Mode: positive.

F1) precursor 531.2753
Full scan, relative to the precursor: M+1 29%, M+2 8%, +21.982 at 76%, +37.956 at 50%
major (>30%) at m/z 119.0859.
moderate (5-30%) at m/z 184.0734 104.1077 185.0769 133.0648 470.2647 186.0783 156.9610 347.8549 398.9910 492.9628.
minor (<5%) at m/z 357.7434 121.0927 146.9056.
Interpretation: Low-mass fragments fit 119.0859 C9H11+, 104.1077 C5H14NO+. No formula scored well. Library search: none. RT = 2.2 min CE 25.

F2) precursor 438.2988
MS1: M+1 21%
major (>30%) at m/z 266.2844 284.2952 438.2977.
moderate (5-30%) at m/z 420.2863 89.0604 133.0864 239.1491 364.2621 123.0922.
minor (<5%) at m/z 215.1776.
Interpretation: Composition C21H45NO6P+; not identified further. RT = 2.2 min CE 25.

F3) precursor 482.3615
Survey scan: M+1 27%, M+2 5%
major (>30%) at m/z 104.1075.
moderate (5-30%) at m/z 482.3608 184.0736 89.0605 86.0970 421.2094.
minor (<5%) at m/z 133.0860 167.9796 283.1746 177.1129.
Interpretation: Tentatively the lipid LPC O-16:0 (C24H52NO6P, [M+H]+). Confidence 0.67. RT = 2.2 min CE 25.
Assigned peaks: 86.0970: C5H12N+; 104.1075: C5H14NO+; 184.0736: C5H15NO4P+; 482.3608: C24H53NO6P+ precursor

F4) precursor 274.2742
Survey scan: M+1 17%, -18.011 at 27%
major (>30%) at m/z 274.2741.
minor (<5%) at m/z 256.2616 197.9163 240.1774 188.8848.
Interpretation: Tentative composition C16H36NO2+. RT = 2.2 min CE 25.

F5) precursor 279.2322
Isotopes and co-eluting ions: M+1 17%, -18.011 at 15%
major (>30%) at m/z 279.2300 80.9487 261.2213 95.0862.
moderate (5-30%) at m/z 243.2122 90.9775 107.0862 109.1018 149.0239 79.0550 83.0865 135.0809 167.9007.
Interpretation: Losses from the precursor: 2 H2O to 243.2122. Low-mass fragments fit 135.0809 C9H11O+, 109.1018 C8H13+, 107.0862 C8H11+, 95.0862 C7H11+, 79.0550 C6H7+. No formula scored well. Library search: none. RT = 2.2 min CE 25.

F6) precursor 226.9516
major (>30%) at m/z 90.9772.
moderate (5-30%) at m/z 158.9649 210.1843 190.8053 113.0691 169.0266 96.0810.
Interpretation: Probably not a sample metabolite as such: salt cluster ion, C3HO4F3Na3+. Confidence 0.97. The spectrum may be mixed. RT = 2.2 min CE 25.

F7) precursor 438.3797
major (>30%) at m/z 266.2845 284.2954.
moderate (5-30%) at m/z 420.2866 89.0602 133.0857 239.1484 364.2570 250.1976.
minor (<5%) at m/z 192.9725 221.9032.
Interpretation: Tentative composition C23H52NO6+. A better scan would help confirm this. Much of the strong signal is not assigned to this ion. The spectrum may be mixed. RT = 2.2 min CE 25.

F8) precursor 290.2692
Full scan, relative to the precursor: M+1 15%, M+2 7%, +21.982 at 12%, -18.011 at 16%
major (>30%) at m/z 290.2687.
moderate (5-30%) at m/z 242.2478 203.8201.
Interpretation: Tentative composition C16H36NO3+. A better scan would help confirm this. RT = 2.2 min CE 25.

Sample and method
Sample origin: Homo sapiens
Instrument: Thermo Q Exactive Orbitrap
Sample: genotype: STBD1 knockdown (shSTBD1); material: renal cancer cells; medium: DMEM with 10% fetal bovine serum; strain: RCC4; method: positive ion mode; extract: methanol-chloroform lipid extraction
Dataset: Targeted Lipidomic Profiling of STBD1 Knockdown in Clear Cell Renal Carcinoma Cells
